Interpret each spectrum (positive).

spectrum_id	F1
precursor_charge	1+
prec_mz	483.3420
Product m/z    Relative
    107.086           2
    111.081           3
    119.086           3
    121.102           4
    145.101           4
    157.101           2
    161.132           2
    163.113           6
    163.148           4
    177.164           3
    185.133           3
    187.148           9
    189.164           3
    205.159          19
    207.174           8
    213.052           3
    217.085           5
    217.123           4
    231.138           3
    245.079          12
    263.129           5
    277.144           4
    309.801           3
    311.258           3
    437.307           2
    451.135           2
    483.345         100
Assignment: Small ions: 163.148 C12H19+, 157.101 C12H13+, 145.101 C11H13+, 121.102 C9H13+, 119.086 C9H11+, 111.081 C7H11O+, 107.086 C8H11+. RT = 337 s

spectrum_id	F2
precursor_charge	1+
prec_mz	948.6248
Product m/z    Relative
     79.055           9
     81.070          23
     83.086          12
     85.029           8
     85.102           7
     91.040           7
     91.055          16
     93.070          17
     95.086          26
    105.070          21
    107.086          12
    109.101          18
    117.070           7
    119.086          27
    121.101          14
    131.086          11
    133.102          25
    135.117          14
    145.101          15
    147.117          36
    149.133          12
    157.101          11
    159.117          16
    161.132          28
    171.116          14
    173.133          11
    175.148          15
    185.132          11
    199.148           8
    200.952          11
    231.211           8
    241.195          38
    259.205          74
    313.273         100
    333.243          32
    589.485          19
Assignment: Small ions: 173.133 C13H17+, 161.132 C12H17+, 159.117 C12H15+, 157.101 C12H13+, 149.133 C11H17+, 147.117 C11H15+, 135.117 C10H15+, 133.102 C10H13+, 131.086 C10H11+, 121.101 C9H13+, 119.086 C9H11+, 117.070 C9H9+, 109.101 C8H13+, 107.086 C8H11+, 105.070 C8H9+, 95.086 C7H11+, 93.070 C7H9+, 91.055 C7H7+, 91.040 C3H7O3+, 85.102 C6H13+, 85.029 C4H5O2+, 83.086 C6H11+, 81.070 C6H9+. Commonly read as 91.055 (benzyl or tropylium), though other structures fit. RT = 564 s

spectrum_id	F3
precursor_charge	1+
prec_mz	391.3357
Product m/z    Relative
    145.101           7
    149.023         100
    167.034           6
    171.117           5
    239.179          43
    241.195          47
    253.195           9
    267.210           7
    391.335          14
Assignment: Ion formula probably C29H43+. Another ion of the same compound would help confirm this. RT = 423 s

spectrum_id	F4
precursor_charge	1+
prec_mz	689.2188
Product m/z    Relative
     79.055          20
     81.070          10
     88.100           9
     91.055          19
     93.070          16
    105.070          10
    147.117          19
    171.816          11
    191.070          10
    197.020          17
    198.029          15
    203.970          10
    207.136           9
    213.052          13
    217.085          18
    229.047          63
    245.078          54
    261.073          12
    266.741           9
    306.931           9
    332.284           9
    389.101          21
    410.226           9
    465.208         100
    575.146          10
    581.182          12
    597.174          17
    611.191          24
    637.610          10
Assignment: Small ions: 147.117 C11H15+, 105.070 C8H9+, 93.070 C7H9+, 91.055 C7H7+, 81.070 C6H9+, 79.055 C6H7+. Commonly read as 91.055 (benzyl or tropylium), though other structures fit. RT = 323 s

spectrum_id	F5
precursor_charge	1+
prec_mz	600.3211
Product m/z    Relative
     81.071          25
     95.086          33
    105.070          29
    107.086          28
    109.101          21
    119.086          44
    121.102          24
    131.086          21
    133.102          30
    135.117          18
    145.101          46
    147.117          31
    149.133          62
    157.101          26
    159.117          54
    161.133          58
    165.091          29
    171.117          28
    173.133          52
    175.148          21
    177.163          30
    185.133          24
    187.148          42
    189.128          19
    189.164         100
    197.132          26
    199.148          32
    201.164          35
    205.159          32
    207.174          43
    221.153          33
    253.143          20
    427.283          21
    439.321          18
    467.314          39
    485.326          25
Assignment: Likely formula C30H46O9S ([M+NH4]+, ion C30H50NO9S+). Confidence 0.88. RT = 317 s.
Peak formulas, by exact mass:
81.071 C6H9+
95.086 C7H11+
105.070 C8H9+
107.086 C8H11+
109.101 C8H13+
119.086 C9H11+
121.102 C9H13+
131.086 C10H11+
133.102 C10H13+
135.117 C10H15+
145.101 C11H13+
147.117 C11H15+
149.133 C11H17+
157.101 C12H13+
159.117 C12H15+
161.133 C12H17+
165.091 C10H13O2+
171.117 C13H15+
173.133 C13H17+
175.148 C13H19+
177.163 C13H21+
185.133 C14H17+
187.148 C14H19+
189.128 C13H17O+
189.164 C14H21+
197.132 C15H17+
199.148 C15H19+
201.164 C15H21+
205.159 C14H21O+
207.174 C14H23O+
221.153 C14H21O2+
253.143 C14H21O4+
439.321 C29H43O3+

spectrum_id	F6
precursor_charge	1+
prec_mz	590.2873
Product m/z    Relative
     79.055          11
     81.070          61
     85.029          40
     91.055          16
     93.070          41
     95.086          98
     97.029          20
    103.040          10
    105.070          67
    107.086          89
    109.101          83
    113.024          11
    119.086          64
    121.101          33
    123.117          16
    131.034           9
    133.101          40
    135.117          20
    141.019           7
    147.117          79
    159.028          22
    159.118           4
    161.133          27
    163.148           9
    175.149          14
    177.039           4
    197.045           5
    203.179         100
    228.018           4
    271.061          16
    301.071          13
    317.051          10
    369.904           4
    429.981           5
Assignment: Small ions: 163.148 C12H19+, 161.133 C12H17+, 147.117 C11H15+, 135.117 C10H15+, 133.101 C10H13+, 131.034 C5H7O4+, 123.117 C9H15+, 121.101 C9H13+, 119.086 C9H11+, 113.024 C5H5O3+, 109.101 C8H13+, 107.086 C8H11+, 105.070 C8H9+, 97.029 C5H5O2+, 95.086 C7H11+, 93.070 C7H9+, 85.029 C4H5O2+, 81.070 C6H9+. Formula candidates: C31H45NO8P+ (96% of fragment height). RT = 264 s

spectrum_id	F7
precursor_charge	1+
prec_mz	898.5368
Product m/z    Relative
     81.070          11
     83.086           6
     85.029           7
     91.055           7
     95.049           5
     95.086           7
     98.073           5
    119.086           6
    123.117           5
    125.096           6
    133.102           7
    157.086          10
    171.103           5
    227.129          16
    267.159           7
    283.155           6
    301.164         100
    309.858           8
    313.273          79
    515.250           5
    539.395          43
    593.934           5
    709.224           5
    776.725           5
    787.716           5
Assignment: Likely formula C43H76O18 ([M+NH4]+, ion C43H80NO18+). Confidence 0.85. RT = 410 s.
Peak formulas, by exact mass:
81.070 C6H9+
83.086 C6H11+
85.029 C4H5O2+
91.055 C7H7+
95.049 C6H7O+
95.086 C7H11+
119.086 C9H11+
123.117 C9H15+
125.096 C8H13O+
133.102 C10H13+
157.086 C8H13O3+
171.103 C9H15O3+
227.129 C12H19O4+
267.159 C15H23O4+
283.155 C15H23O5+
313.273 C19H37O3+
539.395 C31H55O7+

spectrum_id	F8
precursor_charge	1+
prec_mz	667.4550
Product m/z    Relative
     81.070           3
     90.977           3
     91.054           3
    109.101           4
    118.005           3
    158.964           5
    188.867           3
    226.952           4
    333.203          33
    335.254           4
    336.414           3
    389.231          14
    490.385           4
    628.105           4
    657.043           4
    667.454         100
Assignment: Small ions: 109.101 C8H13+, 91.054 C7H7+, 81.070 C6H9+. RT = 610 s

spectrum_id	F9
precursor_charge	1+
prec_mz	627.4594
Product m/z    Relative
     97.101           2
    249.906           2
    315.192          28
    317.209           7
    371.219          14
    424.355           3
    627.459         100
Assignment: Composition C37H64NaO6+; not identified further. RT = 708 s

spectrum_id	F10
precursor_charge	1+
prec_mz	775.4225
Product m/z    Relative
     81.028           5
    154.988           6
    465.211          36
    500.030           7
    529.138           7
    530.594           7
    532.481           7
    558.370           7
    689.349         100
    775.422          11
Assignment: Ion formula probably C40H64NaO13+. A better scan would help confirm this. RT = 382 s

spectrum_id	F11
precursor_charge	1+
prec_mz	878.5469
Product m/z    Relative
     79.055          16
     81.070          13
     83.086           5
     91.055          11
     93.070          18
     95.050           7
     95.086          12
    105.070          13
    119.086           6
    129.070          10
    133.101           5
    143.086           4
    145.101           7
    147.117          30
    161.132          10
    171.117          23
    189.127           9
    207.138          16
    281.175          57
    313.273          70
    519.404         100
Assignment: Likely formula C44H76O16 ([M+NH4]+, ion C44H80NO16+). Confidence 0.76. RT = 485 s.
Peak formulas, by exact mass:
79.055 C6H7+
81.070 C6H9+
83.086 C6H11+
91.055 C7H7+
93.070 C7H9+
95.050 C6H7O+
95.086 C7H11+
105.070 C8H9+
119.086 C9H11+
129.070 C10H9+
133.101 C10H13+
143.086 C11H11+
145.101 C11H13+
147.117 C11H15+
161.132 C12H17+
171.117 C13H15+
189.127 C13H17O+
207.138 C13H19O2+
281.175 C16H25O4+
313.273 C19H37O3+
519.404 C32H55O5+

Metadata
Sample origin: Stachytarpheta cayennensis
Instrument: Q Exactive
Preparation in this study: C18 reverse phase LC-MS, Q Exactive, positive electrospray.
Sample: material: plant; extract: methanol-water (4:1); method: C18 reverse phase, positive mode, Q Exactive; latitude and longitude as deposited: 21.62 N, 158.02 W
Title: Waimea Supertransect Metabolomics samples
